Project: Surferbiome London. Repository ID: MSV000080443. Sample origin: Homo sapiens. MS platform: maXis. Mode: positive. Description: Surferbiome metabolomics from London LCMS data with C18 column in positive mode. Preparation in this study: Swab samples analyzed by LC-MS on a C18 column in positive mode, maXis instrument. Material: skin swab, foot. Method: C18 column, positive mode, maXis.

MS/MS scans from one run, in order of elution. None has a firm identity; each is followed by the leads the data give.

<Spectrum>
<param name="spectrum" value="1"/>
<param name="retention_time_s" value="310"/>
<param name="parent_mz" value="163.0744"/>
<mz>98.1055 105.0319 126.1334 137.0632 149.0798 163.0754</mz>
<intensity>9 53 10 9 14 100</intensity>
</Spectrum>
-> Ion formula C10H11O2+; adduct and structure open. This scan alone may not settle the call.

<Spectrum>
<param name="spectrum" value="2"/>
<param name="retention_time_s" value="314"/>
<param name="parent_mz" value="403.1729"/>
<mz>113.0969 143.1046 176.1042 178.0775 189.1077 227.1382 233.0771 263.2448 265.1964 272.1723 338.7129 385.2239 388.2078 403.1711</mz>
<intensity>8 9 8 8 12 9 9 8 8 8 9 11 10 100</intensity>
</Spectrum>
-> Ion formula probably C20H28NaO7+. This scan alone may not settle the call.

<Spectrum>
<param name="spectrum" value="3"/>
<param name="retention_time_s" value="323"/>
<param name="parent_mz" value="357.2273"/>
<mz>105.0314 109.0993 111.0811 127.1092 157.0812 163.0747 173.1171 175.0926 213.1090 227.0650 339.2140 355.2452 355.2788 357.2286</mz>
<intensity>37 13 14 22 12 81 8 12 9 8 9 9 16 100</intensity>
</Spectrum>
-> Precursor loses H2O to 339.2140. Fragments with one fitting formula: 173.1171 C9H17O3+.

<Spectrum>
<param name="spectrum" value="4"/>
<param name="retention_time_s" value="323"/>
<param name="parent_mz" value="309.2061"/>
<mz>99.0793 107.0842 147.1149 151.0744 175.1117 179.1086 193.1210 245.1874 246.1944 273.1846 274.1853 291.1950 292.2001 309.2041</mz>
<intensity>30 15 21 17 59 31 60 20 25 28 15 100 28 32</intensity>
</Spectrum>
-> Tentatively the lipid FA 18:4;O2 (C18H28O4, [M+H]+).
Peak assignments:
  99.0793 = C6H11O+
  107.0842 = C8H11+
  151.0744 = C9H11O2+
  175.1117 = C12H15O+
  193.1210 = C12H17O2+
  273.1846 = C18H25O2+ (2 H2O lost)
  291.1950 = C18H27O3+ (H2O lost)
  309.2041 = precursor

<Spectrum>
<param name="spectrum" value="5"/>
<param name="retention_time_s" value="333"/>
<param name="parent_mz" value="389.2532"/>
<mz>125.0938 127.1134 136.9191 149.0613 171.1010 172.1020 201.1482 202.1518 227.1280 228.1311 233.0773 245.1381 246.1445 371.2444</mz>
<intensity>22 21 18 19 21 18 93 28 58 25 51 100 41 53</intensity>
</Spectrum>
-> Ion formula probably C20H37O7+.

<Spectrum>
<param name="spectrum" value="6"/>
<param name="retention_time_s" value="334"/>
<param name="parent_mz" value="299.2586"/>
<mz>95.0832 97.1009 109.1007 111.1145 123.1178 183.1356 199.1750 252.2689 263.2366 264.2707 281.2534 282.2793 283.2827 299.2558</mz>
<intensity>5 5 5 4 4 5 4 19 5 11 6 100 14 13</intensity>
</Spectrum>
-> Ion formula C18H35O3+; adduct and structure open. This scan alone may not settle the call. Some main peaks are unassigned, so the spectrum may be mixed.

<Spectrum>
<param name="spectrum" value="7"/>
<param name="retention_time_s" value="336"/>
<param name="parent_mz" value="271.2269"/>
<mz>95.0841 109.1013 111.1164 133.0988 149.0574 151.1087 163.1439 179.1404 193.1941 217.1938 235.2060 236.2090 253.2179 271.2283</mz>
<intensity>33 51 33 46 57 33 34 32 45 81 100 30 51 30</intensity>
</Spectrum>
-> Ion formula C16H31O3+; adduct and structure open.

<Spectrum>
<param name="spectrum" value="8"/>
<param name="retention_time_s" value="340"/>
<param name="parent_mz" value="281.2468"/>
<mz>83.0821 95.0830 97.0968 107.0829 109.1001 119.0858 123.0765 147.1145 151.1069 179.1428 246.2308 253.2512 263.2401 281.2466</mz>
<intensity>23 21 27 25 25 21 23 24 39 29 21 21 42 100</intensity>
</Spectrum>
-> Ion formula probably C18H33O2+. Some main peaks are unassigned, so the spectrum may be mixed.

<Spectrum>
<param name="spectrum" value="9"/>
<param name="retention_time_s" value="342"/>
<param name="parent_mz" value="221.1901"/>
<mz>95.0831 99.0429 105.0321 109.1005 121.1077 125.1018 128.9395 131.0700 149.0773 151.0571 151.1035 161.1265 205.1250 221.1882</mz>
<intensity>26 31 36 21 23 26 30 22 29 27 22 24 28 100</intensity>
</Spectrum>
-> Ion formula probably C15H25O+. Some main peaks are unassigned, so the spectrum may be mixed.

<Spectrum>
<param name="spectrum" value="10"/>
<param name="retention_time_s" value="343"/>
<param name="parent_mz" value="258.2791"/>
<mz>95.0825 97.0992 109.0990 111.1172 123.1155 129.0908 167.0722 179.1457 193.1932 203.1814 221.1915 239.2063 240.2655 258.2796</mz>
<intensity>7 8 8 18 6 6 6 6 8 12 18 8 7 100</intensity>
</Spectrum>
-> Ion formula probably C16H36NO+.

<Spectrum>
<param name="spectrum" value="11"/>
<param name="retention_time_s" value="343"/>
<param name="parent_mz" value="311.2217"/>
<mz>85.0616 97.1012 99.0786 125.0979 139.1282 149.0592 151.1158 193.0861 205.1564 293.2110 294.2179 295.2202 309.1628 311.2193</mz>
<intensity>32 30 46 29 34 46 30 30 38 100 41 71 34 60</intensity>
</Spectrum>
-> Ion formula probably C18H31O4+. Some main peaks are unassigned, so the spectrum may be mixed.

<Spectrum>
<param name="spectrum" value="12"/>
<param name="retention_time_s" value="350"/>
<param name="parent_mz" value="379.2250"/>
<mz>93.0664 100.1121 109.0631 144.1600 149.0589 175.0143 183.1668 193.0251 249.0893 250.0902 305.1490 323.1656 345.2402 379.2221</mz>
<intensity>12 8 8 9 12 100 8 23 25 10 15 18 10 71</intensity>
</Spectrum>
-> Fragments with one fitting formula: 100.1121 C6H14N+.

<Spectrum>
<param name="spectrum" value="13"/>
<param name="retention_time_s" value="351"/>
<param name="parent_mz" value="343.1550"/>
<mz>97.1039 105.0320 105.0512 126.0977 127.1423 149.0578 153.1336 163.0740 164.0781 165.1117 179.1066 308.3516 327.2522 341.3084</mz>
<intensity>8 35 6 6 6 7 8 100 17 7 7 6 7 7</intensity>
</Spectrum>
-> [M+H]+ of C20H22O5; probably Di(propylene glycol) dibenzoate, CC(COCC(C)OC(=O)c1ccccc1)OC(=O)c1ccccc1 or a near isomer.
Peak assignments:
  163.0740 = C10H11O2+
  179.1066 = C11H15O2+
Possible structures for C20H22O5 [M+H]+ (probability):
  43% Di(propylene glycol) dibenzoate, CC(COCC(C)OC(=O)c1ccccc1)OC(=O)c1ccccc1
  8% 2-(2-benzoyloxypropoxy)propyl benzoate, CC(COC(=O)c1ccccc1)OCC(C)OC(=O)c1ccccc1
  6% 3-(3-benzoyloxypropoxy)propyl benzoate, O=C(OCCCOCCCOC(=O)c1ccccc1)c1ccccc1
  43% none of these

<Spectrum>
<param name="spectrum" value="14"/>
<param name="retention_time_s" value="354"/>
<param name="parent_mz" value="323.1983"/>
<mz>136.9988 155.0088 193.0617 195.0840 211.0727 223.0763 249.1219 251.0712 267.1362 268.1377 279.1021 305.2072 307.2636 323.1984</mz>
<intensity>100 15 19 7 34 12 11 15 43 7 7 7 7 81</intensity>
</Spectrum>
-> Tentatively butyl 3-dibutoxyphosphorylpropanoate, CCCCOC(=O)CCP(=O)(OCCCC)OCCCC (C15H31O5P, [M+H]+). Class: Organic phosphonic acids and derivatives. This scan alone may not settle the call.
Peak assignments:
  136.9988 = C3H6O4P+
  155.0088 = C3H8O5P+
  193.0617 = C7H14O4P+
  211.0727 = C7H16O5P+
  323.1984 = precursor
Possible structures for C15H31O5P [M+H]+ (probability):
  68% butyl 3-dibutoxyphosphorylpropanoate, CCCCOC(=O)CCP(=O)(OCCCC)OCCCC
  32% none of these

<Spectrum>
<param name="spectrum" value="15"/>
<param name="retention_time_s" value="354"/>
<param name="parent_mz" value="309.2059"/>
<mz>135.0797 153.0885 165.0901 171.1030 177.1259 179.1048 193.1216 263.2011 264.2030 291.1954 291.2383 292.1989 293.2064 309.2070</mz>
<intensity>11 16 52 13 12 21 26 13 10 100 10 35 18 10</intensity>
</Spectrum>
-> Ion formula C18H29O4+; adduct and structure open. This scan alone may not settle the call.
Peak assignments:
  135.0797 = C9H11O+
  165.0901 = C10H13O2+
  177.1259 = C12H17O+
  193.1216 = C12H17O2+
  263.2011 = C17H27O2+ (CH2O2 lost)
  291.1954 = C18H27O3+ (H2O lost)
  309.2070 = precursor
